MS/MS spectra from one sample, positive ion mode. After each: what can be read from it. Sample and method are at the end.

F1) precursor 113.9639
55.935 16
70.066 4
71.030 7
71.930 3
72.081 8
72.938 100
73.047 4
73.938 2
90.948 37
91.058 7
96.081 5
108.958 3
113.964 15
Probably not a sample metabolite as such: iron adduct ion, FeC2H4NO+. tR 3 s.

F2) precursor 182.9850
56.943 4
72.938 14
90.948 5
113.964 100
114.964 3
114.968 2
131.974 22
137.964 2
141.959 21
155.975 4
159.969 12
Reads as inorganic or metal-containing ion. tR 3 s.

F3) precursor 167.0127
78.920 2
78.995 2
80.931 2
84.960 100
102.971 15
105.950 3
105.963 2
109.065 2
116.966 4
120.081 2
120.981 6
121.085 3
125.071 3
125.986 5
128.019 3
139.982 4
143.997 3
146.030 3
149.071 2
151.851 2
Reads as inorganic or metal-containing ion. tR 6 s.

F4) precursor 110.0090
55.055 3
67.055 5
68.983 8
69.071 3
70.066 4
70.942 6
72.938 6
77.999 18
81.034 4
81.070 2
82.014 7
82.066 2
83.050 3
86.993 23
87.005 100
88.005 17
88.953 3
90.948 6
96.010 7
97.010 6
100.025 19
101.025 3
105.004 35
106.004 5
Probably not a sample metabolite as such: magnesium adduct ion, MgC3H4NO2+. tR 6 s.

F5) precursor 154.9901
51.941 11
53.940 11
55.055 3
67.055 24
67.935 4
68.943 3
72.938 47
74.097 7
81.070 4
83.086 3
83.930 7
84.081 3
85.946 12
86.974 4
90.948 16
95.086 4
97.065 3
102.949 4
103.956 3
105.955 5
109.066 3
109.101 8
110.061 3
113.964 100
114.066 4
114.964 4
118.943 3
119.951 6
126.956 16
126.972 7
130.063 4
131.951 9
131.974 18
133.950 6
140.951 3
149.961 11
Probably not a sample metabolite as such: iron adduct ion, FeC4H7N2O+. tR 9 s.

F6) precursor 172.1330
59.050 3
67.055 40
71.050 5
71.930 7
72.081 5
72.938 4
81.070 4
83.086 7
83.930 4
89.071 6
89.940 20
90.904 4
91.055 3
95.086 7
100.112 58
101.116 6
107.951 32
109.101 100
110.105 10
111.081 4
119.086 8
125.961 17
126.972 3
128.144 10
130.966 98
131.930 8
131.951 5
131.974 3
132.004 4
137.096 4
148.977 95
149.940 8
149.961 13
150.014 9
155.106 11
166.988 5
Composition C9H18NO2+; not identified further. Much of the strong signal is not assigned to this ion. tR 11 s.

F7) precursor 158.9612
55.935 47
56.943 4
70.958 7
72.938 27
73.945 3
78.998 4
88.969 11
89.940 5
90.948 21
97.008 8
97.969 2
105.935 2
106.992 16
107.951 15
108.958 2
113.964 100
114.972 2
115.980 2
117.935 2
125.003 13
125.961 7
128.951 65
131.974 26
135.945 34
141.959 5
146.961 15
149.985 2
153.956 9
Reads as inorganic or metal-containing ion. tR 14 s.

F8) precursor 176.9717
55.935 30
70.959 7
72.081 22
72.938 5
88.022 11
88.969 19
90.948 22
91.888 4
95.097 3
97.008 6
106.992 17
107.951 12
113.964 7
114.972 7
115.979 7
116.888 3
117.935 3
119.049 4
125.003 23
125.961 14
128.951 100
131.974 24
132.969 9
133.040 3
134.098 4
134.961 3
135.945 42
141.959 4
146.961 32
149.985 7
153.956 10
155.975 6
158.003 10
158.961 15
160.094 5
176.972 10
Reads as inorganic or metal-containing ion. tR 15 s.

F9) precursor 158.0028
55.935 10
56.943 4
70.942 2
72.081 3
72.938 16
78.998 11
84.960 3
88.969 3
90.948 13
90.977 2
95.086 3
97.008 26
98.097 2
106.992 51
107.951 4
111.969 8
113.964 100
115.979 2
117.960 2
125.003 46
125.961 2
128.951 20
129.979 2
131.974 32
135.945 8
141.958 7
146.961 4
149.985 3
Probably not a sample metabolite as such: iron adduct ion, FeC5H10O2+. A better scan would help confirm this. tR 17 s.

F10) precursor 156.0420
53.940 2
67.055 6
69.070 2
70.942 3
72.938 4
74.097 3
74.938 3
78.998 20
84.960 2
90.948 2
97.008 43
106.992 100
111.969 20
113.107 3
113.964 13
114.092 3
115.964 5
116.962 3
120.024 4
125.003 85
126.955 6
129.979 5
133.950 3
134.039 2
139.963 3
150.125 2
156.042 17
Tentative composition C5H11KNO2+. This ion alone may not settle the call. Much of the strong signal is not assigned to this ion. tR 19 s.

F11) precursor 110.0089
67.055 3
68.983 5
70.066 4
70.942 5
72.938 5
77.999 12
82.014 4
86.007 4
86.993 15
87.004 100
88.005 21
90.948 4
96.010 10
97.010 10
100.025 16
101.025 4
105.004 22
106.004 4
Probably not a sample metabolite as such: magnesium adduct ion, MgC3H4NO2+. tR 19 s.

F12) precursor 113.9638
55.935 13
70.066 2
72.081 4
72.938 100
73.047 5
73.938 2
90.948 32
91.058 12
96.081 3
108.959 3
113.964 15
Probably not a sample metabolite as such: iron adduct ion, FeC2H4NO+. tR 23 s.

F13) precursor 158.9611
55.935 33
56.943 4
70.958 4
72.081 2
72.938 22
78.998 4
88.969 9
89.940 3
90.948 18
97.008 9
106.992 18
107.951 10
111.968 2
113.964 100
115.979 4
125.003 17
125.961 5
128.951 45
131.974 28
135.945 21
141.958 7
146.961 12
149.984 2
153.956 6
Reads as inorganic or metal-containing ion. tR 24 s.

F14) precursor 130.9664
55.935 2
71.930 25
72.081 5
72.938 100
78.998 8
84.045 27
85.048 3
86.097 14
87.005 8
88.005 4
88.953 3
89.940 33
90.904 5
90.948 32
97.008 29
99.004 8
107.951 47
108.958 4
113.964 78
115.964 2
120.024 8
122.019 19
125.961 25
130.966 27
Probably not a sample metabolite as such: iron adduct ion, FeC2H5NO2+. tR 24 s.

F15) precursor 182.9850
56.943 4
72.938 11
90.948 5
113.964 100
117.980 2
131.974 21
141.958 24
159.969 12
Reads as inorganic or metal-containing ion. tR 25 s.

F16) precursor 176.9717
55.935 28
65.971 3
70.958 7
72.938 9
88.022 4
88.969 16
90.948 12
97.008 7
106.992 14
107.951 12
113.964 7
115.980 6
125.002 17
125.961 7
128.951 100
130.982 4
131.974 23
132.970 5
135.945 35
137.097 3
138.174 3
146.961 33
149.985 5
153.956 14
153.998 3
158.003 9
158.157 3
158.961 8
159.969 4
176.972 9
Reads as inorganic or metal-containing ion. tR 25 s.

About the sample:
MS platform: Q Exactive
Study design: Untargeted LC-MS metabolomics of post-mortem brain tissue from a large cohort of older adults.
Run type: blank
Title: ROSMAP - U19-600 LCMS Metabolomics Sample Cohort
Keywords: brain
